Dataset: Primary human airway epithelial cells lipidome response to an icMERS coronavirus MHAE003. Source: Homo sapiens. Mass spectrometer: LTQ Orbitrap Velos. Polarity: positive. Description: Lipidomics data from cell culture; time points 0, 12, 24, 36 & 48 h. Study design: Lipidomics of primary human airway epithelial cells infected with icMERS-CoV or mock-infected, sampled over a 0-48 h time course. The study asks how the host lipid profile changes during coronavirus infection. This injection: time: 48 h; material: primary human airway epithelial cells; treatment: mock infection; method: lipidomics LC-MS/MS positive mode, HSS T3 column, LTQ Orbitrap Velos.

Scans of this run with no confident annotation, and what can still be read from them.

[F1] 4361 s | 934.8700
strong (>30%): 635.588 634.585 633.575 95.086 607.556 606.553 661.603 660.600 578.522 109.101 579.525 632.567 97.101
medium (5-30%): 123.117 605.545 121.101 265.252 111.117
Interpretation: Best ion formula, uncertain: C59H114NO6+. Likely class: Glycerolipids. What was isolated is the M+2 isotope of that ion.

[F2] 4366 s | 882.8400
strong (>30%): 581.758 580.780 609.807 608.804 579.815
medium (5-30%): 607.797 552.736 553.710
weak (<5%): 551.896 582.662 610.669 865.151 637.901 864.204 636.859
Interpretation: Best ion formula, uncertain: C55H110NO6+. What was isolated is the M+2 isotope of that ion.

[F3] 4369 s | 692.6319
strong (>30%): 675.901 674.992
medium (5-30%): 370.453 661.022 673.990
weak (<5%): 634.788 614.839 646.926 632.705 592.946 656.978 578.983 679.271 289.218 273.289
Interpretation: Best ion formula, uncertain: C47H82NO2+. A better scan would help confirm this.

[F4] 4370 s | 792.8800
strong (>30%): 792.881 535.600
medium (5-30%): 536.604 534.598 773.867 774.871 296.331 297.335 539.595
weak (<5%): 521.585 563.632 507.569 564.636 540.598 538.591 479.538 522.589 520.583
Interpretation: Best ion formula, uncertain: C54H112NO+. What was isolated is the M+2 isotope of that ion.

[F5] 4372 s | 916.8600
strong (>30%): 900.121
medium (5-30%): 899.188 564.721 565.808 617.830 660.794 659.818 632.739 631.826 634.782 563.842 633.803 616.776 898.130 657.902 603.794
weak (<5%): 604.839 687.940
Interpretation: Best ion formula, uncertain: C59H112NO5+. What was isolated is the M+2 isotope of that ion.

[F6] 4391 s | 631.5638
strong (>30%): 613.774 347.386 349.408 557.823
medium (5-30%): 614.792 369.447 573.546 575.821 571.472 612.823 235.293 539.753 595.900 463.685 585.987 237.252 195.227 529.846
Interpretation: Ion formula C41H75O4+; adduct and structure open. A better scan would help confirm this.

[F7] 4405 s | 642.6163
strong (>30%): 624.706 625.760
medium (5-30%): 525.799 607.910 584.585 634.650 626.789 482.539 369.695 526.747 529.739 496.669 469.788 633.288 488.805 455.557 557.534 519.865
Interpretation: Best ion formula, uncertain: C43H80NO2+. A better scan would help confirm this.

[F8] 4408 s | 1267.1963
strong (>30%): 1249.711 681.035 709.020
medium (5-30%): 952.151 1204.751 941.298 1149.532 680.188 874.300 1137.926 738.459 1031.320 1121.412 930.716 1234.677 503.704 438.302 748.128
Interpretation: Best ion formula, uncertain: C86H156NO4+. Another ion of the same compound would help confirm this. Some main peaks are unassigned, so the spectrum may be mixed.

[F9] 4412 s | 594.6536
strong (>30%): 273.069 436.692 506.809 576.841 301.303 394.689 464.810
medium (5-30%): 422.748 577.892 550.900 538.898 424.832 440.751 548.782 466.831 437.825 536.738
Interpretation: Best ion formula, uncertain: C40H84NO+.

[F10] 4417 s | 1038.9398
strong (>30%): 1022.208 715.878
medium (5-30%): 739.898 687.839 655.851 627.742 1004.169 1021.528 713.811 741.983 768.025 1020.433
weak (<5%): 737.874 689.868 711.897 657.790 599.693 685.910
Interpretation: Best ion formula, uncertain: C67H124NO6+.

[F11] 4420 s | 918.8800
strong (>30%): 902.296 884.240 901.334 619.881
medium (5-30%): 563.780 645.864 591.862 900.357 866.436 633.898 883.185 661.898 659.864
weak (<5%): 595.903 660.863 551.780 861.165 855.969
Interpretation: Best ion formula, uncertain: C59H116NO5+. A better scan would help confirm this.

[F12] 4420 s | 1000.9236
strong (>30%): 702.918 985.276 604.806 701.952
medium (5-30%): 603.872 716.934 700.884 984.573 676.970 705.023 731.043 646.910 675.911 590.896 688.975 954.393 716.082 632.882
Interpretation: Best ion formula, uncertain: C64H122NO6+.

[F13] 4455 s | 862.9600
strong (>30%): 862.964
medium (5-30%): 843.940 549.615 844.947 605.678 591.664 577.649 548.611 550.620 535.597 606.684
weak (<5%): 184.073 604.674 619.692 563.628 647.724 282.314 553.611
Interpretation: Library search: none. No formula scored well. Mass differences fit H2O to 844.947.

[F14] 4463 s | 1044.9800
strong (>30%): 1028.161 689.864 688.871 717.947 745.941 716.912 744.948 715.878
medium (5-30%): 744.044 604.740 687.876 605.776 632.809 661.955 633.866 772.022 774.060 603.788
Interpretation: Best ion formula, uncertain: C67H128NO6+. What was isolated is the M+2 isotope of that ion.

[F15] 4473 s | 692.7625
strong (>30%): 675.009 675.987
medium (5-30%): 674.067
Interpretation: Reads as inorganic or metal-containing ion. A better scan would help confirm this.
